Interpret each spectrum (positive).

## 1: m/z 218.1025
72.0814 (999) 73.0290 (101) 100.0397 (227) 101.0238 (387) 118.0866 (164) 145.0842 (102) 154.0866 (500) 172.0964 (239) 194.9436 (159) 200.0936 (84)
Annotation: [M+H]+ of C9H15NO5, probably 2-(3-carboxypropanoylamino)-3-methylbutanoic acid, CC(C)C(NC(=O)CCC(=O)O)C(=O)O. Class: Carboxylic acids and derivatives. Elutes at 48 s.
Possible structures for C9H15NO5 [M+H]+ (probability): 2-(3-carboxypropanoylamino)-3-methylbutanoic acid, CC(C)C(NC(=O)CCC(=O)O)C(=O)O, p=72%; other, p=28%
Assigned peaks: 172.0964: C8H14NO3+ (CH2O2 lost); 154.0866: C8H12NO2+ (CH2O2 + H2O lost); 118.0866: C5H12NO2+ (*NC(C(=O)O)C(C)C); 101.0238: C4H5O3+ (*C(=O)CCC(=O)O); 100.0397: C4H6NO2+; 73.0290: C3H5O2+; 72.0814: C4H10N+ valine immonium

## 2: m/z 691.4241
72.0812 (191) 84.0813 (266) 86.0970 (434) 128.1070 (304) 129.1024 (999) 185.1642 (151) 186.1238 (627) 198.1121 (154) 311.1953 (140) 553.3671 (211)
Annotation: By mass alone: 129.1024 C6H13N2O+, 128.1070 C7H14NO+, 86.0970 C5H12N+, 84.0813 C5H10N+, 72.0812 C4H10N+. Elutes at 140 s.

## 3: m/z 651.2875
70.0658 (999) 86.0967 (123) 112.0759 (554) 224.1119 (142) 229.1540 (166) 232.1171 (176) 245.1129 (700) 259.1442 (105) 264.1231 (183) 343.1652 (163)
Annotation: By mass alone: 112.0759 C6H10NO+, 86.0967 C5H12N+, 70.0658 C4H8N+. Elutes at 149 s.

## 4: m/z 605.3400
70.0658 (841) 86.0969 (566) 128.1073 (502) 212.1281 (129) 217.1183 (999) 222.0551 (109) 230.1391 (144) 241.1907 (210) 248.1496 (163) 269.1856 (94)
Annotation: Ion formula probably C27H49N4O11+. The call may need more than this one scan. Elutes at 164 s.
Assigned peaks: 269.1856: C14H25N2O3+; 248.1496: C11H22NO5+; 241.1907: C13H25N2O2+; 230.1391: C11H20NO4+; 222.0551: C14H8NO2+; 217.1183: C9H17N2O4+; 212.1281: C11H18NO3+; 128.1073: C7H14NO+; 86.0969: C5H12N+; 70.0658: C4H8N+

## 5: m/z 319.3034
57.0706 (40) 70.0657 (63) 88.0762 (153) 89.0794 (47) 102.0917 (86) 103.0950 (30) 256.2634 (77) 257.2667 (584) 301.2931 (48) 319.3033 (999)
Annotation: By mass alone: 102.0917 C5H12NO+, 88.0762 C4H10NO+, 70.0657 C4H8N+, 57.0706 C4H9+. Elutes at 254 s.

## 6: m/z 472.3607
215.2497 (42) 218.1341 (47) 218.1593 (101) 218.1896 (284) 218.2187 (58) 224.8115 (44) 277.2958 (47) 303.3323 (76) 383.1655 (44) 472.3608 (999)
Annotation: The ion is C24H51NNaO6+. This ion alone may not settle the call. Elutes at 258 s.

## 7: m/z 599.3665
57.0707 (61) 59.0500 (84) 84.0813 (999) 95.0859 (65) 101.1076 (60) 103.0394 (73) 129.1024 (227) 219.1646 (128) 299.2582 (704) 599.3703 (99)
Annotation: By mass alone: 129.1024 C6H13N2O+, 103.0394 C4H7O3+, 101.1076 C5H13N2+, 95.0859 C7H11+, 84.0813 C5H10N+. Elutes at 277 s.

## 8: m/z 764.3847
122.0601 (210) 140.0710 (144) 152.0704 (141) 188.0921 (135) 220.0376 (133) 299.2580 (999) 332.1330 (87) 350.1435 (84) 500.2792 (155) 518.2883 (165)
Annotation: By mass alone: 140.0710 C7H10NO2+, 122.0601 C7H8NO+. Elutes at 304 s.

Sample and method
The study covers: Botrytis cinerea, Bacillus subtilis
Instrument: Q Exactive HF
Preparation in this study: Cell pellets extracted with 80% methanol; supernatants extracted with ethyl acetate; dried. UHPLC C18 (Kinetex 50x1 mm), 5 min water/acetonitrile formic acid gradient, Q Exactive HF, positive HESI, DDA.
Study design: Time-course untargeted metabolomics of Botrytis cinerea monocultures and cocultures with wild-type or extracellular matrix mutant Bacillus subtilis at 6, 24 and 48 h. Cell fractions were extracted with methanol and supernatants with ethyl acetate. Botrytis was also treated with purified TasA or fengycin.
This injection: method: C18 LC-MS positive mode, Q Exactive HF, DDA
Title: Botrytis-Bacillus - Interaction
Repository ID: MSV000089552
